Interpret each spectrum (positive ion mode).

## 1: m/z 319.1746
{"mass_to_charge": [67.0543,79.0541,81.0697,83.0490,93.0698,95.0492,97.0649,107.0489,111.0440,119.0857,121.1009,135.1167,139.1120,145.1011,149.0596,151.0388,155.0856,163.1115,173.0960,177.0543,181.1223,191.1066,209.1172,227.1280,245.1384,265.1434,273.1124,283.1542], "rel_int": [152,163,134,130,153,124,154,313,120,172,415,423,142,467,347,693,109,760,417,999,233,365,232,164,129,162,112,125], "ann": ["C5H7+","C6H7+","C6H9+","C5H7O+","C7H9+","C6H7O+","C6H9O+","C7H7O+","C6H7O2+","C9H11+","C9H13+","C10H15+","C9H15O+","C11H13+","C9H9O2+","C8H7O3+","C12H11+","C11H15O+","C12H13O+","","C11H17O2+","C12H15O2+","C12H17O3+","C12H19O4+ (C3H8O3 lost)","C12H21O5+ (C3H6O2 lost)","C15H21O4+ (3 H2O lost)","","C15H23O5+ (2 H2O lost)"]}
ID: Tentative composition C15H27O7+. Confidence 0.59. It comes off at 9.1 min.

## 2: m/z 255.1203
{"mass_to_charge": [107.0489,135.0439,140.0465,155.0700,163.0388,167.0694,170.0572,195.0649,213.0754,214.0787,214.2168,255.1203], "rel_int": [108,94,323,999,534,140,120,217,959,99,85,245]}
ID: Ion formula C11H20NaO5+; adduct and structure open. This ion alone may not settle the call. It comes off at 9.1 min.

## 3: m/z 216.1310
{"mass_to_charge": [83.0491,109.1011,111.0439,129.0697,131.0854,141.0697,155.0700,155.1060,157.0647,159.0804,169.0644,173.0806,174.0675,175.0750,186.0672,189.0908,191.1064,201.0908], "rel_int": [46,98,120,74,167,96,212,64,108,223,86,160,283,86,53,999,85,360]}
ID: No confident match or formula. It comes off at 9.0 min.

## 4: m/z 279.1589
{"mass_to_charge": [57.0701,97.1010,125.0959,149.0231,150.0264,153.0907,161.0958,171.1012,189.1118,197.1170,227.1273,245.1380], "rel_int": [66,99,168,999,46,44,62,248,40,65,406,235], "ann": ["C4H9+","C7H13+","C8H13O+","C8H5O3+","","C9H13O2+","C11H13O+","C9H15O3+","C9H17O4+ (C7H6 lost)","C11H17O3+ (C5H6O lost)","C12H19O4+ (C4H4 lost)",""]}
ID: C16H23O4+; most likely C16H22O4 as [M+H]+. No structure assigned. Likely class: Benzene and substituted derivatives. Confidence 1.00. It comes off at 9.0 min.
Structure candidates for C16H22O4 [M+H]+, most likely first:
- 0.30 Dibutyl phthalate, CCCCOC(=O)c1ccccc1C(=O)OCCCC
- 0.13 Diisobutyl phthalate, CC(C)COC(=O)c1ccccc1C(=O)OCC(C)C
- 0.57 other

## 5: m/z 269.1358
{"mass_to_charge": [67.0543,81.0695,89.0594,93.0694,95.0854,107.0852,117.0704,121.1010,125.0592,125.9375,126.9296,131.0857,147.1170,149.0958,177.0543,177.0914,195.1015,206.1178,206.1512,209.1173,223.0961,228.8007,233.1170,233.1551,250.1159,251.1279,252.1218,269.1357], "rel_int": [20,24,38,121,29,23,20,43,39,20,21,44,22,110,46,41,94,103,25,114,81,24,30,34,44,22,25,999], "ann": ["C5H7+","C6H9+","C4H9O2+","C7H9+","C7H11+","C8H11+","C9H9+","C9H13+","C7H9O2+","","","C10H11+","C11H15+","C10H13O+","","C11H13O2+ (CH9NaO3 lost)","C11H15O3+ (CH7NaO2 lost)","","","C12H17O3+ (H5NaO2 lost)","","","","","","","","precursor"]}
ID: A weak lead: MG 9:1;O, C12H22O5, [M+Na]+. This ion alone may not settle the call. Confidence 0.53. It comes off at 9.0 min.

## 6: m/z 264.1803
{"mass_to_charge": [67.0543,81.0698,83.0854,93.0698,95.0854,97.1011,107.0854,109.1011,111.0803,119.0854,125.0960,137.0960,155.1065,171.1014,173.1173,227.1275,229.1432,230.1465,245.1381], "rel_int": [360,44,47,44,65,137,53,999,50,122,186,128,535,116,54,136,820,69,43], "ann": ["C5H7+","C6H9+","C6H11+","C7H9+","C7H11+","C7H13+","C8H11+","C8H13+","C7H11O+","C9H11+","C8H13O+","C9H13O+","C9H15O2+","C9H15O3+ (C3H11NO2 lost)","C9H17O3+ (C3H9NO2 lost)","","C12H21O4+ (H2O + NH3 lost)","",""]}
ID: A weak lead: MG 9:1;O, C12H22O5, [M+NH4]+. Confidence 0.54. It comes off at 9.0 min.

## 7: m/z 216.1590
{"mass_to_charge": [55.0543,62.0600,67.0543,69.0697,79.0540,81.0697,83.0490,85.0281,91.0543,93.0696,95.0854,101.0594,105.0698,107.0852,109.1010,111.0438,119.0854,125.0959,133.1009,135.0797,135.1169,137.0958,151.1115,155.0700,155.1063,173.0805,197.1172,199.0962], "rel_int": [78,43,207,92,92,69,241,69,160,147,393,116,74,114,253,507,195,71,198,41,64,243,102,999,346,815,77,71], "ann": ["C4H7+","C2H8NO+","C5H7+","C5H9+","C6H7+","C6H9+","C5H7O+","C4H5O2+","C7H7+","C7H9+","C7H11+","C5H9O2+","C8H9+","C8H11+","C8H13+","C6H7O2+","C9H11+ (C2H11NO3 lost)","C8H13O+ (C3H9NO2 lost)","C10H13+ (CH9NO3 lost)","C9H11O+ (C2H11NO2 lost)","C10H15+ (CH7NO3 lost)","C9H13O+ (C2H9NO2 lost)","C10H15O+ (CH7NO2 lost)","","C9H15O2+ (C2H7NO lost)","","",""]}
ID: Tentative composition C11H22NO3+. Confidence 0.85. It comes off at 9.1 min.

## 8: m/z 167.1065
{"mass_to_charge": [59.0493,67.0541,73.0648,79.0542,81.0699,83.0489,84.9596,89.0595,93.0698,95.0857,97.0646,107.0489,107.0854,108.9613,109.1012,111.0204,121.1011,123.1163,125.9643,126.9718,131.0853,139.1115,149.0232,149.0959,151.0967,167.1059], "rel_int": [137,83,404,130,103,53,999,62,178,44,75,65,147,48,267,75,173,87,51,64,64,190,76,103,57,112], "ann": ["C3H7O+","C5H7+","C4H9O+ (C6H6O lost)","C6H7+ (C4H8O2 lost)","C6H9+ (C4H6O2 lost)","C5H7O+ (C5H8O lost)","","","C7H9+ (C3H6O2 lost)","C7H11+ (C3H4O2 lost)","C6H9O+ (C4H6O lost)","C7H7O+ (C3H8O lost)","C8H11+ (C2H4O2 lost)","","C8H13+ (C2H2O2 lost)","","C9H13+ (CH2O2 lost)","C9H15+ (CO2 lost)","","","C10H11+ (2 H2O lost)","C9H15O+ (CO lost)","","C10H13O+ (H2O lost)","","precursor"]}
ID: C10H15O2+; most likely C10H14O2 as [M+H]+. No structure assigned. Confidence 0.82. It comes off at 9.0 min.
Structure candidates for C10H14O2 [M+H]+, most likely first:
- 0.06 Nepetalactone, CC1=COC(=O)C2C(C)CCC12
- 0.06 Camphorquinone, CC12CCC(C(=O)C1=O)C2(C)C
- 0.05 Wine lactone, CC1=CC2OC(=O)C(C)C2CC1
- 0.04 C=C(C)C1CC(=O)C2(C)OC2C1
- 0.79 other

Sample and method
The study covers: Bacteria, Fungi
Mass spectrometer: Q Exactive Plus
Preparation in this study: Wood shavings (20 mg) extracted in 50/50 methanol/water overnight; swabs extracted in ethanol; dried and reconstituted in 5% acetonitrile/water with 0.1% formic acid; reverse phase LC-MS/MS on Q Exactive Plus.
Sample: extract: 50% methanol soak; method: reverse phase LC-MS/MS, Q Exactive Plus; material: wood shavings extract
Project: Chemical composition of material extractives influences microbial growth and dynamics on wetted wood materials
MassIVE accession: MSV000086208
